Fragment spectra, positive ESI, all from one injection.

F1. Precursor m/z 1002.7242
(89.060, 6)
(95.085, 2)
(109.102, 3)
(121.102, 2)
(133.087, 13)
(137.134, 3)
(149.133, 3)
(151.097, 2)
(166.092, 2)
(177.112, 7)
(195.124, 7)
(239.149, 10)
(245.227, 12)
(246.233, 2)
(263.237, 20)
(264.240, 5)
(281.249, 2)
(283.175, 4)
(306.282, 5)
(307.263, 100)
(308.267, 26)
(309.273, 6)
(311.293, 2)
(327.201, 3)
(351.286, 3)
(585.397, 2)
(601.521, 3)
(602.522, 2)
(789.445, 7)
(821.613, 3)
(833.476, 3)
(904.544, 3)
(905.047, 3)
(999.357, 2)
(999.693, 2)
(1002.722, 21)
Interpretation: Low-mass fragments fit 89.060 C4H9O2+. RT 10.1 min.

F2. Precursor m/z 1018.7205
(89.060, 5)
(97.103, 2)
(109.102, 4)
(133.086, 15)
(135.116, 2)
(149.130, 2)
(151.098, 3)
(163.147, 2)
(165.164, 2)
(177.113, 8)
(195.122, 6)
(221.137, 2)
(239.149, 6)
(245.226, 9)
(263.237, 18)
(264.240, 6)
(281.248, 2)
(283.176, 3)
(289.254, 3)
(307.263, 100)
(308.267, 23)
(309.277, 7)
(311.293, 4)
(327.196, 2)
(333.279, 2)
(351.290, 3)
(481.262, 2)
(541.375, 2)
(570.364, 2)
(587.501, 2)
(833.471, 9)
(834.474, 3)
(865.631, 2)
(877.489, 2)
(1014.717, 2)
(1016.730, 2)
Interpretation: Low-mass fragments fit 89.060 C4H9O2+. RT 10.4 min.

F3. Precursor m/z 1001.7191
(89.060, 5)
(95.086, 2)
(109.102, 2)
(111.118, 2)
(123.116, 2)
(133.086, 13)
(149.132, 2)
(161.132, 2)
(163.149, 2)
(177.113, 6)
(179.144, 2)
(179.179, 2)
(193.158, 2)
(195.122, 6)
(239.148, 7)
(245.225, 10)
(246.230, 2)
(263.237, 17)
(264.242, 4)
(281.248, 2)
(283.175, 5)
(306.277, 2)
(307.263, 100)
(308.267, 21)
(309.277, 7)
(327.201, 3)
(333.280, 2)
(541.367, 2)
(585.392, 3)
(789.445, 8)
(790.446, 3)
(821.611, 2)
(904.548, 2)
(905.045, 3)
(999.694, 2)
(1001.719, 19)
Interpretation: Low-mass fragments fit 89.060 C4H9O2+. RT 10.4 min.

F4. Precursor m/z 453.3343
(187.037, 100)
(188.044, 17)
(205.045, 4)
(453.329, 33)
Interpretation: Tentative composition C28H46NaO3+. Confidence 0.58. RT 10.0 min.
Chance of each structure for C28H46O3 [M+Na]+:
  Cc1c(O)cc2c(c1C=O)OC(C)(CCCC(C)CCCC(C)CCCC(C)C)CC2: 0.11
  Cc1cc(O)c(C=O)c2c1OC(C)(CCCC(C)CCCC(C)CCCC(C)C)CC2: 0.10
  CC(=O)c1c(O)ccc2c1OC(C)(CCCC(C)CCCC(C)CCCC(C)C)CC2: 0.06
  CC(=O)c1cc2c(cc1O)OC(C)(CCCC(C)CCCC(C)CCCC(C)C)CC2: 0.04
  not listed: 0.69
Annotated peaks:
  m/z 187.037 C9H8NaO3+

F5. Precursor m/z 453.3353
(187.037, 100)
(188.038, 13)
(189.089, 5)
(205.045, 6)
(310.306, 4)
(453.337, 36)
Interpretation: Tentative composition C28H46NaO3+. Confidence 0.58. RT 10.0 min.
Chance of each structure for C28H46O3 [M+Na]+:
  Cc1c(O)cc2c(c1C=O)OC(C)(CCCC(C)CCCC(C)CCCC(C)C)CC2: 0.11
  Cc1cc(O)c(C=O)c2c1OC(C)(CCCC(C)CCCC(C)CCCC(C)C)CC2: 0.10
  CC(=O)c1c(O)ccc2c1OC(C)(CCCC(C)CCCC(C)CCCC(C)C)CC2: 0.06
  CC(=O)c1cc2c(cc1O)OC(C)(CCCC(C)CCCC(C)CCCC(C)C)CC2: 0.04
  not listed: 0.69
Annotated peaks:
  m/z 187.037 C9H8NaO3+
  m/z 189.089 C10H14NaO2+
  m/z 453.337 C28H46NaO3+ precursor

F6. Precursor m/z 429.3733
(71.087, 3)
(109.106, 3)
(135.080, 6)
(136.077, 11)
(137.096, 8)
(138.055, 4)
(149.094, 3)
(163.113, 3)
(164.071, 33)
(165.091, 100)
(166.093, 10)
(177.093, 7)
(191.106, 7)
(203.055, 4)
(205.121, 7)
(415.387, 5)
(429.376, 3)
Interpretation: Tentative composition C29H49O2+. The call may need more than this one scan. Confidence 0.70. RT 8.7 min.
Chance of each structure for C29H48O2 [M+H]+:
  CCC(CCC(C)C1CCC2C3C(=O)C=C4CC(O)CCC4(C)C3CCC12C)C(C)C: 0.22
  Stigmastane-3,6-dione, CCC(CCC(C)C1CCC2C3CC(=O)C4CC(=O)CCC4(C)C3CCC12C)C(C)C: 0.03
  CCC(CCC(C)C1CCC2C3C(C=O)=C4CC(O)CCC4(C)C3CCC12C)C(C)C: 0.03
  not listed: 0.72
Annotated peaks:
  m/z 135.080 C9H11O+
  m/z 137.096 C9H13O+
  m/z 165.091 C10H13O2+
  m/z 429.376 C29H49O2+ precursor

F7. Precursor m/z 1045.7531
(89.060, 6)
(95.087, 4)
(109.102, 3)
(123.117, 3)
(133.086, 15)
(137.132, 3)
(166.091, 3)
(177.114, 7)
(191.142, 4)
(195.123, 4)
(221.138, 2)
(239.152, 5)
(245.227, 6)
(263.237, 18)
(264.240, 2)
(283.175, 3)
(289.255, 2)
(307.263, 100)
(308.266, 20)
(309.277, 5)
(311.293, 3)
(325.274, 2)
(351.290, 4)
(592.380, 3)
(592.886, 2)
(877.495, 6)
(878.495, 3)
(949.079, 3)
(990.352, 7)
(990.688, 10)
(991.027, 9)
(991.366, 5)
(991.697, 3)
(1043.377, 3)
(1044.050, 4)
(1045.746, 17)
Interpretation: Low-mass fragments fit 89.060 C4H9O2+. RT 10.1 min.

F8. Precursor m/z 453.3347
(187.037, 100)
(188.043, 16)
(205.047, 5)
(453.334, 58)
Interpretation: Tentative composition C28H46NaO3+. Confidence 0.58. RT 10.3 min.
Chance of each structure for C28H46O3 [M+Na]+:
  Cc1c(O)cc2c(c1C=O)OC(C)(CCCC(C)CCCC(C)CCCC(C)C)CC2: 0.11
  Cc1cc(O)c(C=O)c2c1OC(C)(CCCC(C)CCCC(C)CCCC(C)C)CC2: 0.10
  CC(=O)c1c(O)ccc2c1OC(C)(CCCC(C)CCCC(C)CCCC(C)C)CC2: 0.06
  CC(=O)c1cc2c(cc1O)OC(C)(CCCC(C)CCCC(C)CCCC(C)C)CC2: 0.04
  not listed: 0.69
Annotated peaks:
  m/z 187.037 C9H8NaO3+
  m/z 453.334 C28H46NaO3+ precursor

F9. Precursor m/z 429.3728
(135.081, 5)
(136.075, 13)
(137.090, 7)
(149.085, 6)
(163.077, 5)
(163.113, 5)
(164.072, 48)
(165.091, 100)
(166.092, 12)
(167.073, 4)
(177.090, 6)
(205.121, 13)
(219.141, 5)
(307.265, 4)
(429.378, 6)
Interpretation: Tentative composition C29H49O2+. The call may need more than this one scan. Confidence 0.78. RT 8.7 min.
Chance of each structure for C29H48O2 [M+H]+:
  CCC(CCC(C)C1CCC2C3C(=O)C=C4CC(O)CCC4(C)C3CCC12C)C(C)C: 0.26
  Stigmastane-3,6-dione, CCC(CCC(C)C1CCC2C3CC(=O)C4CC(=O)CCC4(C)C3CCC12C)C(C)C: 0.04
  CCC(CCC(C)C1CCC2C3C(C=O)=C4CC(O)CCC4(C)C3CCC12C)C(C)C: 0.04
  CCC(CCC(C)C1CCC2C3C(=O)C(=O)C4CCCCC4(C)C3CCC12C)C(C)C: 0.03
  not listed: 0.63
Annotated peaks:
  m/z 135.081 C9H11O+
  m/z 163.113 C11H15O+
  m/z 165.091 C10H13O2+
  m/z 429.378 C29H49O2+ precursor

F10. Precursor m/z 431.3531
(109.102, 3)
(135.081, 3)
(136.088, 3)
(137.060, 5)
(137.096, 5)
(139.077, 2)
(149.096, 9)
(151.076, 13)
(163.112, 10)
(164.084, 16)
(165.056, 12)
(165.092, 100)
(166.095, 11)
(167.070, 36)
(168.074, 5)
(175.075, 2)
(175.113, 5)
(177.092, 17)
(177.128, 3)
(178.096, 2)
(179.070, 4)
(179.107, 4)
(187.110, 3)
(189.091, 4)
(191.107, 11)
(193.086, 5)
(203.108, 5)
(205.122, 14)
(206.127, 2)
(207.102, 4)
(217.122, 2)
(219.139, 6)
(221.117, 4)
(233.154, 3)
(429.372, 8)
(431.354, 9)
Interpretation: Tentative composition C28H47O3+. This scan alone may not settle the call. Confidence 0.68. RT 10.4 min.
Chance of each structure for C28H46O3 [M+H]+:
  CC1=C(C)C2=C(CCC(C)(CCCC(C)CCCC(C)CCCC(C)C)O2)C(=O)C1=O: 0.07
  CC(=CCC1=C(O)C(C)=C(C)C(=O)C1=O)CCCC(C)CCCC(C)CCCC(C)C: 0.04
  Cc1c(O)cc2c(c1C)OC(C)(CCCC(C)CCCC(C)CCCC(C)C)CC2=O: 0.03
  not listed: 0.86
Annotated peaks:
  m/z 137.060 C8H9O2+
  m/z 137.096 C9H13O+
  m/z 149.096 C10H13O+
  m/z 151.076 C9H11O2+
  m/z 163.112 C11H15O+
  m/z 164.084 C10H12O2+•
  m/z 165.092 C10H13O2+
  m/z 167.070 C9H11O3+
  m/z 175.113 C12H15O+
  m/z 177.092 C11H13O2+
  m/z 179.070 C10H11O3+
  m/z 191.107 C12H15O2+
  m/z 193.086 C11H13O3+
  m/z 203.108 C13H15O2+
  m/z 205.122 C13H17O2+
  m/z 207.102 C12H15O3+
  m/z 219.139 C14H19O2+
  m/z 431.354 C28H47O3+ precursor

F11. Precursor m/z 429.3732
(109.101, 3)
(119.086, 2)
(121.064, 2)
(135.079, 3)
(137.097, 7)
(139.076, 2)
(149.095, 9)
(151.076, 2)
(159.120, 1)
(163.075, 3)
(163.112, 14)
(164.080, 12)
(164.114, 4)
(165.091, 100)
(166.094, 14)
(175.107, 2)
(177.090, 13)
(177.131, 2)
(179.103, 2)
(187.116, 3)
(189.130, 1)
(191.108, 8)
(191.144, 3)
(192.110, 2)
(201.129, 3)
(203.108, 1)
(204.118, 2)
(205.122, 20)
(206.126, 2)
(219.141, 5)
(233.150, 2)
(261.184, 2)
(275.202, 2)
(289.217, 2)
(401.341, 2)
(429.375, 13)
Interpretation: Composition C29H49O2+; not identified further. Class: Prenol lipids. This scan alone may not settle the call. Confidence 0.96. RT 9.3 min.
Chance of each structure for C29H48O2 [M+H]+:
  Cc1c(C)c2c(c(C)c1O)CCC(C)(C=CCC(C)CCCC(C)CCCC(C)C)O2: 0.23
  not listed: 0.77
Annotated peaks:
  m/z 137.097 C9H13O+
  m/z 163.112 C11H15O+
  m/z 165.091 C10H13O2+
  m/z 191.108 C12H15O2+
  m/z 429.375 C29H49O2+ precursor

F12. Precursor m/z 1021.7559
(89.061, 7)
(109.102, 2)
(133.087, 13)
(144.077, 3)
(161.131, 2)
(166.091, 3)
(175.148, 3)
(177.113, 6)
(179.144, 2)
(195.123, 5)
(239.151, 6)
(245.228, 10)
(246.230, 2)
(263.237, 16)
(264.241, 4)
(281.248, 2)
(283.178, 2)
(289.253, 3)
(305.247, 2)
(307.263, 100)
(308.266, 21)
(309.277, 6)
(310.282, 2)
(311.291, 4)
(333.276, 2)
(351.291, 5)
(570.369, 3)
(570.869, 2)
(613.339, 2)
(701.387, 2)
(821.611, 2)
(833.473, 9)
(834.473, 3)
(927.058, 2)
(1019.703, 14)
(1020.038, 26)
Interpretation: Low-mass fragments fit 89.061 C4H9O2+. RT 10.3 min.

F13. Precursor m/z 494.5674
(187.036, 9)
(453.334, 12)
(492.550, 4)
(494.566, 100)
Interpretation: Tentative composition C34H72N+. This scan alone may not settle the call. RT 10.0 min.

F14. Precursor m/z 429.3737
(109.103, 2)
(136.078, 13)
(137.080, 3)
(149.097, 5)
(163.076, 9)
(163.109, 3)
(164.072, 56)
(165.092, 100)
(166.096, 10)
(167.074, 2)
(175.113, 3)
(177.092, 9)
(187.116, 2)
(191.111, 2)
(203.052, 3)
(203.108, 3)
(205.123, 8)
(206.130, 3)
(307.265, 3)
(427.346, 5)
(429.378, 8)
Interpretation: Tentative composition C29H49O2+. Confidence 0.65. RT 8.9 min.
Chance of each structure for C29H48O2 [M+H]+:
  C=C(C)CCCC(C)CCCC(C)CCCC1(C)CCc2c(C)c(O)c(C)c(C)c2O1: 0.30
  CCCCCCCCCCCCCC=CCC1(C)CCc2c(C)c(O)c(C)c(C)c2O1: 0.05
  Cc1c(C)c2c(c(C)c1O)CCC(C)(CCCC(C)CCCC(C)CCC1CC1C)O2: 0.04
  not listed: 0.61
Annotated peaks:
  m/z 149.097 C10H13O+
  m/z 163.076 C10H11O2+
  m/z 165.092 C10H13O2+
  m/z 177.092 C11H13O2+
  m/z 205.123 C13H17O2+
  m/z 429.378 C29H49O2+ precursor

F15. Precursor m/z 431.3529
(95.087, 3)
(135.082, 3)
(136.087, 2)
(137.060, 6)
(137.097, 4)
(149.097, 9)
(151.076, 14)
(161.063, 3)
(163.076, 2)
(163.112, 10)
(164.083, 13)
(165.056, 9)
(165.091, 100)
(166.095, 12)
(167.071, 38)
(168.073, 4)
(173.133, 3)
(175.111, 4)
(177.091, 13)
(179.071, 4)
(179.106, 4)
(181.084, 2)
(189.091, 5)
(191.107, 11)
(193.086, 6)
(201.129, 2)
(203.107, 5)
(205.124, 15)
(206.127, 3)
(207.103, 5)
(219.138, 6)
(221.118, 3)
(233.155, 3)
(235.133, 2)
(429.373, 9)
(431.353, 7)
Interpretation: Tentative composition C28H47O3+. This scan alone may not settle the call. Confidence 0.70. RT 10.4 min.
Chance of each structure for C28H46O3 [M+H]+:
  CC1=C(C)C2=C(CCC(C)(CCCC(C)CCCC(C)CCCC(C)C)O2)C(=O)C1=O: 0.07
  CC(=CCC1=C(O)C(C)=C(C)C(=O)C1=O)CCCC(C)CCCC(C)CCCC(C)C: 0.04
  Cc1c(O)cc2c(c1C)OC(C)(CCCC(C)CCCC(C)CCCC(C)C)CC2=O: 0.03
  not listed: 0.86
Annotated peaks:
  m/z 137.060 C8H9O2+
  m/z 149.097 C10H13O+
  m/z 151.076 C9H11O2+
  m/z 163.112 C11H15O+
  m/z 164.083 C10H12O2+•
  m/z 165.056 C9H9O3+
  m/z 165.091 C10H13O2+
  m/z 167.071 C9H11O3+
  m/z 175.111 C12H15O+
  m/z 177.091 C11H13O2+
  m/z 189.091 C12H13O2+
  m/z 191.107 C12H15O2+
  m/z 193.086 C11H13O3+
  m/z 203.107 C13H15O2+
  m/z 205.124 C13H17O2+
  m/z 207.103 C12H15O3+
  m/z 219.138 C14H19O2+
  m/z 431.353 C28H47O3+ precursor

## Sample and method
Source given for the study: food metagenome
Mass spectrometer: maXis
Method: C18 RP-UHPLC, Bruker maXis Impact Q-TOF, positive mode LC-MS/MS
Material: food and beverage
Extract: ethanol
Dataset: Global Foodomics dataset 3500
